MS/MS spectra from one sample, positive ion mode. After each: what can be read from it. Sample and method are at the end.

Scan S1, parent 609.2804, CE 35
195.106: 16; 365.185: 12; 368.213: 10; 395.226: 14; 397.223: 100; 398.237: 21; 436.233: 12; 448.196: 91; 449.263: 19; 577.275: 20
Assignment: [M+H]+ of C33H40N2O9; best candidate, uncertain: Reserpine, COC(=O)C1C2CC3c4[nH]c5cc(OC)ccc5c4CCN3CC2CC(OC(=O)c2cc(OC)c(OC)c(OC)c2)C1OC. Eluted at 2910 s.
Possible structures for C33H40N2O9 [M+H]+ (probability): Reserpine, COC(=O)C1C2CC3c4[nH]c5cc(OC)ccc5c4CCN3CC2CC(OC(=O)c2cc(OC)c(OC)c(OC)c2)C1OC: 0.62; Methoserpidine, COC(=O)C1C2CC3c4[nH]c5ccc(OC)cc5c4CCN3CC2CC(OC(=O)c2cc(OC)c(OC)c(OC)c2)C1OC: 0.25; other: 0.13
Assigned peaks: m/z 448.196 C23H30NO8+; m/z 436.233 C23H34NO7+; m/z 397.223 C21H33O7+; m/z 365.185 C22H25N2O3+

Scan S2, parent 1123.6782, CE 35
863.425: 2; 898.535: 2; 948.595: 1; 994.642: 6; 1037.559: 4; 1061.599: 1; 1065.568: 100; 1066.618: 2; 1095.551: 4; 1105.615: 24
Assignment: Best ion formula, uncertain: C60H92N8NaO11+. A better scan would help confirm this. Much of the strong signal is not assigned to this ion. Eluted at 2911 s.

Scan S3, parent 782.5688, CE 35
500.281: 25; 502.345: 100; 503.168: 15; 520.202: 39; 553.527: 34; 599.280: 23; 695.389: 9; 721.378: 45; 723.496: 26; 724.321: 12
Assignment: Best ion formula, uncertain: C44H81NO8P+. A better scan would help confirm this. Eluted at 2912 s.
Assigned peaks: m/z 723.496 C41H72O8P+ (C3H9N lost); m/z 500.281 C25H43NO7P+

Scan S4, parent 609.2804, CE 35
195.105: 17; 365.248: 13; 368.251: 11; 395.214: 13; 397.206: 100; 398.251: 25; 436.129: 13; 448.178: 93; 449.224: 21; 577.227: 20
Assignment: [M+H]+ of C33H40N2O9; best candidate, uncertain: Reserpine, COC(=O)C1C2CC3c4[nH]c5cc(OC)ccc5c4CCN3CC2CC(OC(=O)c2cc(OC)c(OC)c(OC)c2)C1OC. Eluted at 2912 s.
Possible structures for C33H40N2O9 [M+H]+ (probability): Reserpine, COC(=O)C1C2CC3c4[nH]c5cc(OC)ccc5c4CCN3CC2CC(OC(=O)c2cc(OC)c(OC)c(OC)c2)C1OC: 0.56; Methoserpidine, COC(=O)C1C2CC3c4[nH]c5ccc(OC)cc5c4CCN3CC2CC(OC(=O)c2cc(OC)c(OC)c(OC)c2)C1OC: 0.07; other: 0.37
Assigned peaks: m/z 449.224 C30H29N2O2+; m/z 448.178 C26H26NO6+; m/z 365.248 C25H33O2+

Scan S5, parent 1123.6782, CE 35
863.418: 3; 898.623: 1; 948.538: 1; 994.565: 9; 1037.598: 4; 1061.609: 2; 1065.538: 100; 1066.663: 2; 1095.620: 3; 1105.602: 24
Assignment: Best ion formula, uncertain: C60H92N8NaO11+. A better scan would help confirm this. Much of the strong signal is not assigned to this ion. Eluted at 2912 s.

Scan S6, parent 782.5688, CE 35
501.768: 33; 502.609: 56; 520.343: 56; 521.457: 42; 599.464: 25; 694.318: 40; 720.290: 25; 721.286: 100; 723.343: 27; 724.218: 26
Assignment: Best ion formula, uncertain: C44H81NO8P+. A better scan would help confirm this. Much of the strong signal is not assigned to this ion. Eluted at 2913 s.

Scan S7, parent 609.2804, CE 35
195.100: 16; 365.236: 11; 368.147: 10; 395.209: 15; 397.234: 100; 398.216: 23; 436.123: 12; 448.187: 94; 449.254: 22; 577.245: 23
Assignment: [M+H]+ of C33H40N2O9; best candidate, uncertain: Reserpine, COC(=O)C1C2CC3c4[nH]c5cc(OC)ccc5c4CCN3CC2CC(OC(=O)c2cc(OC)c(OC)c(OC)c2)C1OC. A better scan would help confirm this. Eluted at 2913 s.
Possible structures for C33H40N2O9 [M+H]+ (probability): Reserpine, COC(=O)C1C2CC3c4[nH]c5cc(OC)ccc5c4CCN3CC2CC(OC(=O)c2cc(OC)c(OC)c(OC)c2)C1OC: 0.52; Methoserpidine, COC(=O)C1C2CC3c4[nH]c5ccc(OC)cc5c4CCN3CC2CC(OC(=O)c2cc(OC)c(OC)c(OC)c2)C1OC: 0.06; other: 0.42
Assigned peaks: m/z 449.254 C25H37O7+; m/z 398.216 C20H32NO7+; m/z 368.147 C21H22NO5+; m/z 195.100 C11H15O3+

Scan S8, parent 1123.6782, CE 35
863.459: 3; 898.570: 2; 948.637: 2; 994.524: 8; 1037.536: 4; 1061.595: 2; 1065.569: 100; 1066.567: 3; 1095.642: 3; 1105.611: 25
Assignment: Best ion formula, uncertain: C60H92N8NaO11+. A better scan would help confirm this. Much of the strong signal is not assigned to this ion. Eluted at 2914 s.

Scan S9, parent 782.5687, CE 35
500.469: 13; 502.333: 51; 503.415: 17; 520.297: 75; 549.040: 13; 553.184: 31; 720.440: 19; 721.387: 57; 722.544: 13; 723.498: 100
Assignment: Best ion formula, uncertain: C44H81NO8P+. A better scan would help confirm this. Much of the strong signal is not assigned to this ion. Eluted at 2915 s.

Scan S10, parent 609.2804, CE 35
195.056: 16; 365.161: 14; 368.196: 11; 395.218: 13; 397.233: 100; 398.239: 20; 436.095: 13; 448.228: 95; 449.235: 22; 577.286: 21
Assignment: [M+H]+ of C33H40N2O9; best candidate, uncertain: Reserpine, COC(=O)C1C2CC3c4[nH]c5cc(OC)ccc5c4CCN3CC2CC(OC(=O)c2cc(OC)c(OC)c(OC)c2)C1OC. A better scan would help confirm this. Eluted at 2915 s.
Possible structures for C33H40N2O9 [M+H]+ (probability): Reserpine, COC(=O)C1C2CC3c4[nH]c5cc(OC)ccc5c4CCN3CC2CC(OC(=O)c2cc(OC)c(OC)c(OC)c2)C1OC: 0.58; Methoserpidine, COC(=O)C1C2CC3c4[nH]c5ccc(OC)cc5c4CCN3CC2CC(OC(=O)c2cc(OC)c(OC)c(OC)c2)C1OC: 0.07; other: 0.35
Assigned peaks: m/z 448.228 C31H30NO2+; m/z 397.233 C20H33N2O6+; m/z 395.218 C20H31N2O6+; m/z 365.161 C19H25O7+; m/z 195.056 C12H7N2O+

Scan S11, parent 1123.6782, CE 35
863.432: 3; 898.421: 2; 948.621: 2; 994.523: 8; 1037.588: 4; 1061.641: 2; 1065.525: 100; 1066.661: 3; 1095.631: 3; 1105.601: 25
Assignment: Best ion formula, uncertain: C60H92N8NaO11+. A better scan would help confirm this. Much of the strong signal is not assigned to this ion. Eluted at 2915 s.

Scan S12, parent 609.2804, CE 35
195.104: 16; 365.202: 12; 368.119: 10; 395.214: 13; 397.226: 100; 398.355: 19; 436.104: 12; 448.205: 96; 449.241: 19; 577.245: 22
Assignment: [M+H]+ of C33H40N2O9; best candidate, uncertain: Reserpine, COC(=O)C1C2CC3c4[nH]c5cc(OC)ccc5c4CCN3CC2CC(OC(=O)c2cc(OC)c(OC)c(OC)c2)C1OC. Eluted at 2917 s.
Possible structures for C33H40N2O9 [M+H]+ (probability): Reserpine, COC(=O)C1C2CC3c4[nH]c5cc(OC)ccc5c4CCN3CC2CC(OC(=O)c2cc(OC)c(OC)c(OC)c2)C1OC: 0.56; Methoserpidine, COC(=O)C1C2CC3c4[nH]c5ccc(OC)cc5c4CCN3CC2CC(OC(=O)c2cc(OC)c(OC)c(OC)c2)C1OC: 0.20; other: 0.24
Assigned peaks: m/z 436.104 C23H18NO8+; m/z 365.202 C26H25N2+

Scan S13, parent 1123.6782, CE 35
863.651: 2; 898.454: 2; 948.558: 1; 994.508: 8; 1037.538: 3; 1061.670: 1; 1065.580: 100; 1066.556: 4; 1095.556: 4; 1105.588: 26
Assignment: Best ion formula, uncertain: C60H92N8NaO11+. A better scan would help confirm this. Much of the strong signal is not assigned to this ion. Eluted at 2917 s.

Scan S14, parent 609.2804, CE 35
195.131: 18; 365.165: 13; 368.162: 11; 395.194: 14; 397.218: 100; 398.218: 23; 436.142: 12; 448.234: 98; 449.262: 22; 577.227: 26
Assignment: Best ion formula, uncertain: C33H41N2O9+. Class: Corynanthean-type alkaloids. Eluted at 2918 s.
Assigned peaks: m/z 448.234 C24H34NO7+; m/z 436.142 C24H22NO7+; m/z 398.218 C20H32NO7+; m/z 395.194 C23H27N2O4+

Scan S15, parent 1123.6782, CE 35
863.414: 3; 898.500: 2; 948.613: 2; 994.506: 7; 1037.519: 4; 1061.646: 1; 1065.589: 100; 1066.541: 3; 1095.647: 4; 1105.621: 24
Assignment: Best ion formula, uncertain: C60H92N8NaO11+. A better scan would help confirm this. Much of the strong signal is not assigned to this ion. Eluted at 2918 s.

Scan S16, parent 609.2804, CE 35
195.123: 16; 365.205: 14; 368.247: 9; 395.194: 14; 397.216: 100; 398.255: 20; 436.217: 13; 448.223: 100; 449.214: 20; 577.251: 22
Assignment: [M+H]+ of C33H40N2O9; best candidate, uncertain: Reserpine, COC(=O)C1C2CC3c4[nH]c5cc(OC)ccc5c4CCN3CC2CC(OC(=O)c2cc(OC)c(OC)c(OC)c2)C1OC. Eluted at 2920 s.
Possible structures for C33H40N2O9 [M+H]+ (probability): Reserpine, COC(=O)C1C2CC3c4[nH]c5cc(OC)ccc5c4CCN3CC2CC(OC(=O)c2cc(OC)c(OC)c(OC)c2)C1OC: 0.56; Methoserpidine, COC(=O)C1C2CC3c4[nH]c5ccc(OC)cc5c4CCN3CC2CC(OC(=O)c2cc(OC)c(OC)c(OC)c2)C1OC: 0.06; other: 0.38
Assigned peaks: m/z 577.251 C32H37N2O8+ (CH4O lost); m/z 195.123 C8H19O5+

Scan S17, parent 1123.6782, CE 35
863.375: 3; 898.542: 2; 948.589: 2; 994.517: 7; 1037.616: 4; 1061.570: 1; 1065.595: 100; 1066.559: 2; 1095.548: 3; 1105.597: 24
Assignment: [M+Na]+ of C60H92N8O11; a weak lead is Aureobasidin A, CCC(C)C1NC(=O)C2CCCN2C(=O)C(Cc2ccccc2)N(C)C(=O)C(Cc2ccccc2)NC(=O)C(C(C)C)N(C)C(=O)C(C(C)CC)OC(=O)C(C(C)(C)O)N(C)C(=O)C(CC(C)C)NC(=O)C(C(C)C)N(C)C1=O or something close to it. A better scan would help confirm this. Eluted at 2920 s.
Possible structures for C60H92N8O11 [M+Na]+ (probability): Aureobasidin A, CCC(C)C1NC(=O)C2CCCN2C(=O)C(Cc2ccccc2)N(C)C(=O)C(Cc2ccccc2)NC(=O)C(C(C)C)N(C)C(=O)C(C(C)CC)OC(=O)C(C(C)(C)O)N(C)C(=O)C(CC(C)C)NC(=O)C(C(C)C)N(C)C1=O: 0.14; other: 0.86
Assigned peaks: m/z 1065.595 C56H82N8NaO11+ (C4H10 lost)

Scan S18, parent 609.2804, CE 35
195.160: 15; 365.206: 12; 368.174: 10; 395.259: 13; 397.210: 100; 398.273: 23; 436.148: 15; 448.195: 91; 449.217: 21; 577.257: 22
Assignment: [M+H]+ of C33H40N2O9; best candidate, uncertain: Reserpine, COC(=O)C1C2CC3c4[nH]c5cc(OC)ccc5c4CCN3CC2CC(OC(=O)c2cc(OC)c(OC)c(OC)c2)C1OC. Eluted at 2921 s.
Possible structures for C33H40N2O9 [M+H]+ (probability): Reserpine, COC(=O)C1C2CC3c4[nH]c5cc(OC)ccc5c4CCN3CC2CC(OC(=O)c2cc(OC)c(OC)c(OC)c2)C1OC: 0.56; Methoserpidine, COC(=O)C1C2CC3c4[nH]c5ccc(OC)cc5c4CCN3CC2CC(OC(=O)c2cc(OC)c(OC)c(OC)c2)C1OC: 0.14; other: 0.30
Assigned peaks: m/z 577.257 C32H37N2O8+ (CH4O lost); m/z 449.217 C24H33O8+; m/z 395.259 C26H35O3+; m/z 365.206 C19H29N2O5+

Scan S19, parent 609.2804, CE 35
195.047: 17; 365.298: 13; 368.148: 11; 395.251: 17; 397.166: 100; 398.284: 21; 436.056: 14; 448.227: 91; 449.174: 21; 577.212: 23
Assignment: [M+H]+ of C33H40N2O9; best candidate, uncertain: Reserpine, COC(=O)C1C2CC3c4[nH]c5cc(OC)ccc5c4CCN3CC2CC(OC(=O)c2cc(OC)c(OC)c(OC)c2)C1OC. A better scan would help confirm this. Eluted at 2923 s.
Possible structures for C33H40N2O9 [M+H]+ (probability): Reserpine, COC(=O)C1C2CC3c4[nH]c5cc(OC)ccc5c4CCN3CC2CC(OC(=O)c2cc(OC)c(OC)c(OC)c2)C1OC: 0.57; Methoserpidine, COC(=O)C1C2CC3c4[nH]c5ccc(OC)cc5c4CCN3CC2CC(OC(=O)c2cc(OC)c(OC)c(OC)c2)C1OC: 0.17; other: 0.26
Assigned peaks: m/z 448.227 C31H30NO2+; m/z 398.284 C29H36N+; m/z 397.166 C23H25O6+; m/z 368.148 C21H22NO5+; m/z 365.298 C25H37N2+

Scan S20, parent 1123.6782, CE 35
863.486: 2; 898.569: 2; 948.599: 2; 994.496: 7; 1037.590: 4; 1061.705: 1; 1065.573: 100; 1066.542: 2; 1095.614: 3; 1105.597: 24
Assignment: Best ion formula, uncertain: C60H92N8NaO11+. A better scan would help confirm this. Much of the strong signal is not assigned to this ion. Eluted at 2923 s.

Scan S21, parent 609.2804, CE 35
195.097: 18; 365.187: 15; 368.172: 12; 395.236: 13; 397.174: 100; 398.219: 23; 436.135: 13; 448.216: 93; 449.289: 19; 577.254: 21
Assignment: [M+H]+ of C33H40N2O9; best candidate, uncertain: Reserpine, COC(=O)C1C2CC3c4[nH]c5cc(OC)ccc5c4CCN3CC2CC(OC(=O)c2cc(OC)c(OC)c(OC)c2)C1OC. A better scan would help confirm this. Eluted at 2924 s.
Possible structures for C33H40N2O9 [M+H]+ (probability): Reserpine, COC(=O)C1C2CC3c4[nH]c5cc(OC)ccc5c4CCN3CC2CC(OC(=O)c2cc(OC)c(OC)c(OC)c2)C1OC: 0.56; Methoserpidine, COC(=O)C1C2CC3c4[nH]c5ccc(OC)cc5c4CCN3CC2CC(OC(=O)c2cc(OC)c(OC)c(OC)c2)C1OC: 0.09; other: 0.35
Assigned peaks: m/z 577.254 C32H37N2O8+ (CH4O lost); m/z 436.135 C24H22NO7+; m/z 398.219 C20H32NO7+; m/z 397.174 C22H25N2O5+; m/z 368.172 C18H26NO7+; m/z 195.097 C6H15N2O5+

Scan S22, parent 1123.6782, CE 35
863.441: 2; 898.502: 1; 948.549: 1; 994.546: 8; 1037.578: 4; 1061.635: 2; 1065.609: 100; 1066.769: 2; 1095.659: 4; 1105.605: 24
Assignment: C60H92N8NaO11+; most likely C60H92N8O11 as [M+Na]+. No structure assigned. A better scan would help confirm this. Eluted at 2924 s.
Possible structures for C60H92N8O11 [M+Na]+ (probability): Aureobasidin A, CCC(C)C1NC(=O)C2CCCN2C(=O)C(Cc2ccccc2)N(C)C(=O)C(Cc2ccccc2)NC(=O)C(C(C)C)N(C)C(=O)C(C(C)CC)OC(=O)C(C(C)(C)O)N(C)C(=O)C(CC(C)C)NC(=O)C(C(C)C)N(C)C1=O: 0.29; other: 0.71
Assigned peaks: m/z 994.546 C54H77N5NaO11+

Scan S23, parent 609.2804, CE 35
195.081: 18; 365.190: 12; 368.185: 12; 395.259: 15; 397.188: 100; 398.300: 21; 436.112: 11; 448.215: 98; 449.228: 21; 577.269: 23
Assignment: [M+H]+ of C33H40N2O9; best candidate, uncertain: Reserpine, COC(=O)C1C2CC3c4[nH]c5cc(OC)ccc5c4CCN3CC2CC(OC(=O)c2cc(OC)c(OC)c(OC)c2)C1OC. A better scan would help confirm this. Eluted at 2926 s.
Possible structures for C33H40N2O9 [M+H]+ (probability): Reserpine, COC(=O)C1C2CC3c4[nH]c5cc(OC)ccc5c4CCN3CC2CC(OC(=O)c2cc(OC)c(OC)c(OC)c2)C1OC: 0.51; Methoserpidine, COC(=O)C1C2CC3c4[nH]c5ccc(OC)cc5c4CCN3CC2CC(OC(=O)c2cc(OC)c(OC)c(OC)c2)C1OC: 0.22; other: 0.27
Assigned peaks: m/z 395.259 C26H35O3+; m/z 368.185 C22H26NO4+; m/z 195.081 C14H11O+

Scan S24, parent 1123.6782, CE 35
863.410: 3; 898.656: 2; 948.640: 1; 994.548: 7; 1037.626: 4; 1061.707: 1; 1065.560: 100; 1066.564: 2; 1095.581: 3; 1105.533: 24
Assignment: Best ion formula, uncertain: C60H92N8NaO11+. A better scan would help confirm this. Much of the strong signal is not assigned to this ion. Eluted at 2926 s.

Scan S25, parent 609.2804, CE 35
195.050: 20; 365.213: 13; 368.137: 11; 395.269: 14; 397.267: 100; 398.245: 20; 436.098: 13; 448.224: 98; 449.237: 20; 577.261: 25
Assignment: Best ion formula, uncertain: C33H41N2O9+. A better scan would help confirm this. Eluted at 2927 s.
Assigned peaks: m/z 395.269 C25H35N2O2+; m/z 365.213 C24H29O3+; m/z 195.050 C6H11O7+

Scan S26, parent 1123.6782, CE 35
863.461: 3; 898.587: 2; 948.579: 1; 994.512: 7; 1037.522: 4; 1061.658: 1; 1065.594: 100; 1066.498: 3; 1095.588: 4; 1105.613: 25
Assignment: C60H92N8NaO11+; most likely C60H92N8O11 as [M+Na]+. No structure assigned. A better scan would help confirm this. Eluted at 2927 s.
Possible structures for C60H92N8O11 [M+Na]+ (probability): Aureobasidin A, CCC(C)C1NC(=O)C2CCCN2C(=O)C(Cc2ccccc2)N(C)C(=O)C(Cc2ccccc2)NC(=O)C(C(C)C)N(C)C(=O)C(C(C)CC)OC(=O)C(C(C)(C)O)N(C)C(=O)C(CC(C)C)NC(=O)C(C(C)C)N(C)C1=O: 0.29; other: 0.71
Assigned peaks: m/z 1065.594 C56H82N8NaO11+ (C4H10 lost)

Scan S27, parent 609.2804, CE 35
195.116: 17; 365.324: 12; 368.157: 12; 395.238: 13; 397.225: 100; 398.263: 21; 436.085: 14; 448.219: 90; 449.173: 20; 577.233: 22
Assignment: [M+H]+ of C33H40N2O9; best candidate, uncertain: Reserpine, COC(=O)C1C2CC3c4[nH]c5cc(OC)ccc5c4CCN3CC2CC(OC(=O)c2cc(OC)c(OC)c(OC)c2)C1OC. A better scan would help confirm this. Eluted at 2929 s.
Possible structures for C33H40N2O9 [M+H]+ (probability): Reserpine, COC(=O)C1C2CC3c4[nH]c5cc(OC)ccc5c4CCN3CC2CC(OC(=O)c2cc(OC)c(OC)c(OC)c2)C1OC: 0.52; Methoserpidine, COC(=O)C1C2CC3c4[nH]c5ccc(OC)cc5c4CCN3CC2CC(OC(=O)c2cc(OC)c(OC)c(OC)c2)C1OC: 0.19; other: 0.29
Assigned peaks: m/z 195.116 C15H15+

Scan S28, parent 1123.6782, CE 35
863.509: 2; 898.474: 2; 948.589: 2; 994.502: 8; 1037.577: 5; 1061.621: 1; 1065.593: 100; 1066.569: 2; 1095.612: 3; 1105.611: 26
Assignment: C60H92N8NaO11+; most likely C60H92N8O11 as [M+Na]+. No structure assigned. A better scan would help confirm this. Eluted at 2929 s.
Possible structures for C60H92N8O11 [M+Na]+ (probability): Aureobasidin A, CCC(C)C1NC(=O)C2CCCN2C(=O)C(Cc2ccccc2)N(C)C(=O)C(Cc2ccccc2)NC(=O)C(C(C)C)N(C)C(=O)C(C(C)CC)OC(=O)C(C(C)(C)O)N(C)C(=O)C(CC(C)C)NC(=O)C(C(C)C)N(C)C1=O: 0.29; other: 0.71
Assigned peaks: m/z 1065.593 C56H82N8NaO11+ (C4H10 lost); m/z 1037.577 C54H78N8NaO11+ (C6H14 lost)

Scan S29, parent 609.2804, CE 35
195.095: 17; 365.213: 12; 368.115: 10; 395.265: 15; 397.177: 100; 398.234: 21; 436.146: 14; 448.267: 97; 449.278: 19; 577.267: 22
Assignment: [M+H]+ of C33H40N2O9; best candidate, uncertain: Reserpine, COC(=O)C1C2CC3c4[nH]c5cc(OC)ccc5c4CCN3CC2CC(OC(=O)c2cc(OC)c(OC)c(OC)c2)C1OC. A better scan would help confirm this. Eluted at 2930 s.
Possible structures for C33H40N2O9 [M+H]+ (probability): Reserpine, COC(=O)C1C2CC3c4[nH]c5cc(OC)ccc5c4CCN3CC2CC(OC(=O)c2cc(OC)c(OC)c(OC)c2)C1OC: 0.52; Methoserpidine, COC(=O)C1C2CC3c4[nH]c5ccc(OC)cc5c4CCN3CC2CC(OC(=O)c2cc(OC)c(OC)c(OC)c2)C1OC: 0.14; other: 0.34
Assigned peaks: m/z 449.278 C28H37N2O3+; m/z 398.234 C24H32NO4+; m/z 368.115 C20H18NO6+; m/z 365.213 C24H29O3+

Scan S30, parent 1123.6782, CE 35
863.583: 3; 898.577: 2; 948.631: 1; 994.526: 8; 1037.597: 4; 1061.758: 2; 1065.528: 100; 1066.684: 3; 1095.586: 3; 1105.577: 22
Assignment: Best ion formula, uncertain: C60H92N8NaO11+. A better scan would help confirm this. Much of the strong signal is not assigned to this ion. Eluted at 2930 s.

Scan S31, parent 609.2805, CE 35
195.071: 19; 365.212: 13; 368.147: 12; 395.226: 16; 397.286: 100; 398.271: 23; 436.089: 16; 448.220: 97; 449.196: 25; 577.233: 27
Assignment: Best ion formula, uncertain: C33H41N2O9+. Eluted at 2932 s.
Possible structures for C33H40N2O9 [M+H]+ (probability): Methoserpidine, COC(=O)C1C2CC3c4[nH]c5ccc(OC)cc5c4CCN3CC2CC(OC(=O)c2cc(OC)c(OC)c(OC)c2)C1OC: 0.23; Reserpine, COC(=O)C1C2CC3c4[nH]c5cc(OC)ccc5c4CCN3CC2CC(OC(=O)c2cc(OC)c(OC)c(OC)c2)C1OC: 0.06; other: 0.71
Assigned peaks: m/z 398.271 C25H36NO3+; m/z 368.147 C21H22NO5+; m/z 365.212 C24H29O3+

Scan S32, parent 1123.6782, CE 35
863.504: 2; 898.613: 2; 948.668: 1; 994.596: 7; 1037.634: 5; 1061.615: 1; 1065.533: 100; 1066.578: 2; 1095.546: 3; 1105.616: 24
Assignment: Best ion formula, uncertain: C60H92N8NaO11+. A better scan would help confirm this. Much of the strong signal is not assigned to this ion. Eluted at 2932 s.

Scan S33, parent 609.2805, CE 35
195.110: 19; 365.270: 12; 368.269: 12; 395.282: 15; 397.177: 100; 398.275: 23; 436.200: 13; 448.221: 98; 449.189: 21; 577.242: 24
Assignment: [M+H]+ of C33H40N2O9; best candidate, uncertain: Reserpine, COC(=O)C1C2CC3c4[nH]c5cc(OC)ccc5c4CCN3CC2CC(OC(=O)c2cc(OC)c(OC)c(OC)c2)C1OC. A better scan would help confirm this. Eluted at 2933 s.
Possible structures for C33H40N2O9 [M+H]+ (probability): Reserpine, COC(=O)C1C2CC3c4[nH]c5cc(OC)ccc5c4CCN3CC2CC(OC(=O)c2cc(OC)c(OC)c(OC)c2)C1OC: 0.52; Methoserpidine, COC(=O)C1C2CC3c4[nH]c5ccc(OC)cc5c4CCN3CC2CC(OC(=O)c2cc(OC)c(OC)c(OC)c2)C1OC: 0.10; other: 0.38
Assigned peaks: m/z 449.189 C22H29N2O8+

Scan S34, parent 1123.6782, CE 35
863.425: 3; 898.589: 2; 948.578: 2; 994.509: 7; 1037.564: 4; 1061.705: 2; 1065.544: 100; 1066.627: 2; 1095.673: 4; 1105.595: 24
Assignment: Best ion formula, uncertain: C60H92N8NaO11+. A better scan would help confirm this. Much of the strong signal is not assigned to this ion. Eluted at 2933 s.

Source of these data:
Study organism: Cucurbita maxima
Acquired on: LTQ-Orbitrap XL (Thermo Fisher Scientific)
Sample: treatment: boiled; tissue: fruit; isolate: KDRI2022_SE67_CM0001; organism: Cucurbita maxima
Study: LC-MS analysis of boiled squash
